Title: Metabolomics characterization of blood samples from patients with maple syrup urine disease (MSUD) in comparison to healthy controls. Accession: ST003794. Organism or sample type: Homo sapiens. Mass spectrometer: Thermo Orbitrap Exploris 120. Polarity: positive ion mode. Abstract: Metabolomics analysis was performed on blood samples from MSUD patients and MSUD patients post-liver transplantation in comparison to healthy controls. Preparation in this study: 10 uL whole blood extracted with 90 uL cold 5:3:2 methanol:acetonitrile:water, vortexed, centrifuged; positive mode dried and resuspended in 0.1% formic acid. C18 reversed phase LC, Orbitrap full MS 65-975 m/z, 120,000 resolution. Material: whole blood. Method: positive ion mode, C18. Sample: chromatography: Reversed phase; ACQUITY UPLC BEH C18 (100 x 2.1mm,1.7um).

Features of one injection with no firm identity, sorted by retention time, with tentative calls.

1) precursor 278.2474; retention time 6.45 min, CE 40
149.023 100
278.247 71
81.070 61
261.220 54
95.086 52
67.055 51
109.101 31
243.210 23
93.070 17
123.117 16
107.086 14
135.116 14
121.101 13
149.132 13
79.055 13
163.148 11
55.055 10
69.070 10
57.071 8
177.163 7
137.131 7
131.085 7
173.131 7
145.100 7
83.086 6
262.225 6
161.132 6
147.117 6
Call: Tentative composition C18H32NO+.
Fragment ions: 278.247 C18H32NO+ precursor; 177.163 C13H21+; 163.148 C12H19+; 161.132 C12H17+; 149.132 C11H17+; 147.117 C11H15+; 145.100 C11H13+; 135.116 C10H15+; 131.085 C10H11+; 123.117 C9H15+; 121.101 C9H13+; 109.101 C8H13+; 107.086 C8H11+; 95.086 C7H11+; 93.070 C7H9+; 83.086 C6H11+; 81.070 C6H9+; 79.055 C6H7+; 69.070 C5H9+; 67.055 C5H7+; 57.071 C4H9+; 55.055 C4H7+

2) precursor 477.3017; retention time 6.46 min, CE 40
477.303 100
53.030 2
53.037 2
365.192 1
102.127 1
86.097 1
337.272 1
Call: Fragments with one fitting formula: 102.127 C6H16N+, 86.097 C5H12N+. Formula: undetermined. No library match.

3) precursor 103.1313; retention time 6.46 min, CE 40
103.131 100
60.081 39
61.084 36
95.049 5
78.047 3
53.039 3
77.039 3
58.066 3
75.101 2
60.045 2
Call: Neutral losses: C3H6 to 61.084. Formula: undetermined. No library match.

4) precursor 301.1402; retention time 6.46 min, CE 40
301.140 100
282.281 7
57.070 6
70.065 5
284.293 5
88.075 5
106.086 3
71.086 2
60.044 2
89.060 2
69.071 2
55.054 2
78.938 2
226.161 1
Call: Fragments with one fitting formula: 106.086 C4H12NO2+, 89.060 C4H9O2+, 88.075 C4H10NO+, 71.086 C5H11+, 70.065 C4H8N+, 60.044 C2H6NO+, 57.070 C4H9+, 55.054 C4H7+. Formula: undetermined. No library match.

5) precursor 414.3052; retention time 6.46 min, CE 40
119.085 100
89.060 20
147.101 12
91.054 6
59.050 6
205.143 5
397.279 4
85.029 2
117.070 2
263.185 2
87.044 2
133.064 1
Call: Ion C19H44NO8+, likely [M+NH4]+ of C19H40O8; structure open.
Fragment ions: 205.143 C10H21O4+; 147.101 C7H15O3+; 119.085 C9H11+; 91.054 C7H7+; 89.060 C4H9O2+; 59.050 C3H7O+

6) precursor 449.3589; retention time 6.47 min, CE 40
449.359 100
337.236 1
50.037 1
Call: Ion C26H50NaO4+, likely [M+Na]+ of C26H50O4; structure open. Likely class: Fatty Acyls.
Candidates for C26H50O4 [M+Na]+, with the chance of each: bis (2ethylhexyl) sebacate, CCCCC(CC)COC(=O)CCCCCCCCC(=O)OCC(CC)CCCC (0.16); Dioctyl sebacate, CCCCCCCCOC(=O)CCCCCCCCC(=O)OCCCCCCCC (0.12); bis(6-methylheptyl) decanedioate, CC(C)CCCCCOC(=O)CCCCCCCCC(=O)OCCCCCC(C)C (0.07); other (0.65)
Fragment ions: 449.359 C26H50NaO4+ precursor; 337.236 C18H34NaO4+

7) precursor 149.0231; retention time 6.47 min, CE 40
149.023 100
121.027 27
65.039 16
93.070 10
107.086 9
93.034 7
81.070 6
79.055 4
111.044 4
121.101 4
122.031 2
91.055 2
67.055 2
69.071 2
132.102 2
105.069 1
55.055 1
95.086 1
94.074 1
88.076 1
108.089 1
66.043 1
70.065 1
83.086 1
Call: Composition C8H5O3+; not identified further. Possibly formed in the source.

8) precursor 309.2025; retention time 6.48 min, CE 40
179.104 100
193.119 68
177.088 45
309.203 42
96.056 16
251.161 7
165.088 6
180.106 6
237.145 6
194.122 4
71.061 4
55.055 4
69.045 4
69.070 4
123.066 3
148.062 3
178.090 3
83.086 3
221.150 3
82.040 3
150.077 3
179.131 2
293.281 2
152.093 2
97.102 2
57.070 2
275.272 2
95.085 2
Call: Fragments with one fitting formula: 96.056 C4H6N3+. Tentative formulas, best first: C14H25N6O2+ (score 0.39, explains 76%). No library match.

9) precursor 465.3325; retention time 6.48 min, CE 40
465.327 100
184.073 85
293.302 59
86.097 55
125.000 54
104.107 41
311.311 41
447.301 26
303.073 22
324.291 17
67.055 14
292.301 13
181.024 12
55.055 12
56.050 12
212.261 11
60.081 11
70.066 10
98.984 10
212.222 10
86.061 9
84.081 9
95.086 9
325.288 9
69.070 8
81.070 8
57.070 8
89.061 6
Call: Fragments with one fitting formula: 104.107 C5H14NO+, 95.086 C7H11+, 86.097 C5H12N+, 86.061 C4H8NO+, 84.081 C5H10N+, 81.070 C6H9+, 69.070 C5H9+, 67.055 C5H7+, 60.081 C3H10N+, 57.070 C4H9+, 56.050 C3H6N+, 55.055 C4H7+. Formula: undetermined. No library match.

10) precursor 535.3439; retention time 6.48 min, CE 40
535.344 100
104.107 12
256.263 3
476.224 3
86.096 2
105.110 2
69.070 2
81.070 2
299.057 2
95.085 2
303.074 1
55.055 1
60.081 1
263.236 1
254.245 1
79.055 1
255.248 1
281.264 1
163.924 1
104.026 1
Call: Fragments with one fitting formula: 104.107 C5H14NO+, 95.085 C7H11+, 86.096 C5H12N+, 81.070 C6H9+, 69.070 C5H9+, 60.081 C3H10N+, 55.055 C4H7+. Formula: undetermined. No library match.

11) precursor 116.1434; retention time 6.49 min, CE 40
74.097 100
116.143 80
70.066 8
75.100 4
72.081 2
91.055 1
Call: Ion C7H18N+, likely [M+H]+ of C7H17N; structure open. Likely class: Organonitrogen compounds.
Candidates for C7H17N [M+H]+, with the chance of each: Butylisopropylamine, CCCCNC(C)C (0.17); methanidyl(dipropyl)azanium, [CH2-][NH+](CCC)CCC (0.03); other (0.80)
Fragment ions: 116.143 C7H18N+ precursor; 74.097 C4H12N+ (loss of C3H6)

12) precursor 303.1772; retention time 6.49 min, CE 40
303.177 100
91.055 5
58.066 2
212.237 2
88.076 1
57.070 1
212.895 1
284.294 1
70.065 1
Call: Fragments with one fitting formula: 91.055 C7H7+, 88.076 C4H10NO+, 70.065 C4H8N+, 58.066 C3H8N+, 57.070 C4H9+. Formula: undetermined. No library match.

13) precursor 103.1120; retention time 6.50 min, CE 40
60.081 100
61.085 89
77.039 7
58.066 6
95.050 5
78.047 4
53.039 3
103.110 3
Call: Fragments with one fitting formula: 60.081 C3H10N+. Formula: undetermined. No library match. The spectrum may be mixed.

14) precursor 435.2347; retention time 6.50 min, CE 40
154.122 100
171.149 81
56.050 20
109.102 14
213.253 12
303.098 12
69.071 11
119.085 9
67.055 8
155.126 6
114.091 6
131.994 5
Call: Composition C19H40KO8+; not identified further. This ion alone may not settle the call.

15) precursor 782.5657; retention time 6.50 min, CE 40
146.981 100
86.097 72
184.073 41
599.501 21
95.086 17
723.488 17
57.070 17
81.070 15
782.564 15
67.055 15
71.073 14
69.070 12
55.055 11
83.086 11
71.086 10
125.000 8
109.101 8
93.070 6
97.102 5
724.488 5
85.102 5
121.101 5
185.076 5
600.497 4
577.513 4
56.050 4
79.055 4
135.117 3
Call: Ion C42H82NNaO8P+, likely [M+Na]+ of C42H82NO8P; structure open. Likely class: Glycerophospholipids.
Fragment ions: 782.564 C42H82NNaO8P+ precursor; 724.488 C38H72NNaO8P+ (loss of C4H10); 600.497 C36H67NNaO4+; 599.501 C37H68NaO4+; 146.981 C2H5NaO4P+; 121.101 C9H13+; 109.101 C8H13+; 97.102 C7H13+; 95.086 C7H11+; 93.070 C7H9+; 86.097 C5H12N+; 85.102 C6H13+; 83.086 C6H11+; 81.070 C6H9+; 71.086 C5H11+; 69.070 C5H9+; 67.055 C5H7+; 57.070 C4H9+; 55.055 C4H7+

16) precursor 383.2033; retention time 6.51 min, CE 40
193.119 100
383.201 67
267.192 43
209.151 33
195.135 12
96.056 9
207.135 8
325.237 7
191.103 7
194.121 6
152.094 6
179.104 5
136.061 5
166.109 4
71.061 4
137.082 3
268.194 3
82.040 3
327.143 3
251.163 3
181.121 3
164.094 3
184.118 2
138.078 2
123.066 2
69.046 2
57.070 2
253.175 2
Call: Fragments with one fitting formula: 152.094 C6H10N5+, 96.056 C4H6N3+. Formula: undetermined. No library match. The spectrum may be mixed.

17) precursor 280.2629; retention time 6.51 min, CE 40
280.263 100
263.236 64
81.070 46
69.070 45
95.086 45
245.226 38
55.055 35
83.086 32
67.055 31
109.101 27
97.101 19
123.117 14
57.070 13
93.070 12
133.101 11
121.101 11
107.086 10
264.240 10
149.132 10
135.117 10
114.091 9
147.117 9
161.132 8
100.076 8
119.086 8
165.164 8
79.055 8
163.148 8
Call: Composition C18H34NO+; not identified further. Likely class: Fatty Acyls.
Fragment ions: 280.263 C18H34NO+ precursor; 245.226 C18H29+ (loss of H2O + NH3); 165.164 C12H21+; 163.148 C12H19+; 149.132 C11H17+; 147.117 C11H15+; 135.117 C10H15+; 133.101 C10H13+; 123.117 C9H15+; 121.101 C9H13+; 119.086 C9H11+; 114.091 C6H12NO+; 109.101 C8H13+; 107.086 C8H11+; 100.076 C5H10NO+; 97.101 C7H13+; 95.086 C7H11+; 93.070 C7H9+; 83.086 C6H11+; 81.070 C6H9+; 79.055 C6H7+; 69.070 C5H9+; 67.055 C5H7+; 57.070 C4H9+; 55.055 C4H7+

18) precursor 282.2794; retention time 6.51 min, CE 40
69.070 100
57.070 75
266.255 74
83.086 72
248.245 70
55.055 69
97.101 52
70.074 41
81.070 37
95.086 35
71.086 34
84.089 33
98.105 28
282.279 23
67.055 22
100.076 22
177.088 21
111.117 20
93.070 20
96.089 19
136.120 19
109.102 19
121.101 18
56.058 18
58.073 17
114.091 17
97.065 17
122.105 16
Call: Tentative composition C18H36NO+. Possibly formed in the source.
Fragment ions: 282.279 C18H36NO+ precursor; 121.101 C9H13+; 114.091 C6H12NO+; 111.117 C8H15+; 109.102 C8H13+; 100.076 C5H10NO+; 97.101 C7H13+; 97.065 C6H9O+; 95.086 C7H11+; 93.070 C7H9+; 83.086 C6H11+; 81.070 C6H9+; 71.086 C5H11+; 69.070 C5H9+; 67.055 C5H7+; 57.070 C4H9+; 55.055 C4H7+

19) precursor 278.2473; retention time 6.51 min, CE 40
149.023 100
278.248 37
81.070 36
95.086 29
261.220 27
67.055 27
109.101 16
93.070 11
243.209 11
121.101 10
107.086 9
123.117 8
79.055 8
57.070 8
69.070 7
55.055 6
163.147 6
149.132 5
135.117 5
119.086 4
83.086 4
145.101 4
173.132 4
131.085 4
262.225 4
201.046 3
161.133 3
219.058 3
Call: Tentative composition C18H32NO+.
